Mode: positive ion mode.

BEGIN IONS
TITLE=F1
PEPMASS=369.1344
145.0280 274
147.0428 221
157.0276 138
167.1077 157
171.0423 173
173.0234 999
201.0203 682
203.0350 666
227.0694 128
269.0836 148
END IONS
[M+H-H2O]+ of C21H22O7; a weak lead is CC=C(C)C(=O)OC(COc1c2occc2cc2ccc(=O)oc12)C(C)(C)O or something close to it. Class: Coumarins and derivatives. Observed at 3.8 min.
Annotated peaks: 145.0280 C9H5O2+; 147.0428 C9H7O2+; 167.1077 C10H15O2+; 171.0423 C11H7O2+ (loss of C10H14O4); 203.0350 C11H7O4+ (loss of C10H14O2); 227.0694 C14H11O3+ (loss of C7H10O3); 269.0836 C16H13O4+ (loss of C5H8O2)

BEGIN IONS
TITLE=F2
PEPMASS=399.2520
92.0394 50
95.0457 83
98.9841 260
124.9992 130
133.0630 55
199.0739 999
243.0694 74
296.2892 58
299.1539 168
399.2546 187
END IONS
[M+H]+ of C18H39O7P; best candidate, uncertain: Tri(butoxyethyl)phosphate, CCCCOCCOP(=O)(OCCOCCCC)OCCOCCCC. Class: Organic phosphoric acids and derivatives. Observed at 4.0 min.
Annotated peaks: 98.9841 H4O4P+; 124.9992 C2H6O4P+; 133.0630 C9H9O+; 399.2546 C18H40O7P+ precursor
Structure candidates for C18H39O7P [M+H]+, most likely first: 0.62 Tri(butoxyethyl)phosphate, CCCCOCCOP(=O)(OCCOCCCC)OCCOCCCC; 0.38 none of these

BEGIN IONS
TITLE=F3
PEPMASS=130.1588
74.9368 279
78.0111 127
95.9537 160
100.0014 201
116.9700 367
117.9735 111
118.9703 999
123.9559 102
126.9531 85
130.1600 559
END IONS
Best ion formula, uncertain: C8H20N+. Much of the strong signal is not assigned to this ion. Observed at 7.8 min.

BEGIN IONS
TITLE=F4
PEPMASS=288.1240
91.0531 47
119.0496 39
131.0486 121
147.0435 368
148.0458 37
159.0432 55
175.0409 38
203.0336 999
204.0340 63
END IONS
[M+NH4]+ of C16H14O4; best candidate, uncertain: Imperatorin, CC(C)=CCOc1c2occc2cc2ccc(=O)oc12. Class: Coumarins and derivatives. Observed at 3.7 min.
Annotated peaks: 91.0531 C7H7+ (loss of C9H11NO4); 131.0486 C9H7O+ (loss of C7H11NO3); 147.0435 C9H7O2+ (loss of C7H11NO2); 159.0432 C10H7O2+ (loss of C6H11NO2); 203.0336 C11H7O4+ (loss of C5H11N)
Structure candidates for C16H14O4 [M+NH4]+, most likely first: 0.63 Imperatorin, CC(C)=CCOc1c2occc2cc2ccc(=O)oc12; 0.11 9-(2-methylbut-3-en-2-yloxy)furo[3,2-g]chromen-7-one, C=CC(C)(C)Oc1c2occc2cc2ccc(=O)oc12; 0.07 isoimperatorin, CC(C)=CCOc1c2ccoc2cc2oc(=O)ccc12; 0.06 Lanatin, CC(C)=CCOc1cc2occc2c2oc(=O)ccc12; 0.13 none of these

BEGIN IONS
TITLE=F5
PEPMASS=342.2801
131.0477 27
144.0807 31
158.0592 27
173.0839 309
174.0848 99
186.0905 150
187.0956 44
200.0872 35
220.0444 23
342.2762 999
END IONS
[M+H]+ of C23H35NO; probably Dihydroevocarpine, CCCCCCCCCCCCCc1cc(=O)c2ccccc2n1C or a near isomer. Observed at 4.6 min.
Annotated peaks: 131.0477 C9H7O+; 144.0807 C10H10N+ (loss of C13H26O); 158.0592 C10H8NO+ (loss of C13H28); 186.0905 C12H12NO+ (loss of C11H24); 342.2762 C23H36NO+ precursor
Structure candidates for C23H35NO [M+H]+, most likely first: 0.37 Dihydroevocarpine, CCCCCCCCCCCCCc1cc(=O)c2ccccc2n1C; 0.63 none of these

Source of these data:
Acquired on: Maxis II HD Bruker q-TOF
Material: 5,7-dihydroxy-2-phenyl-2,3-dihydrochromen-4-one
Run type: standard
Project: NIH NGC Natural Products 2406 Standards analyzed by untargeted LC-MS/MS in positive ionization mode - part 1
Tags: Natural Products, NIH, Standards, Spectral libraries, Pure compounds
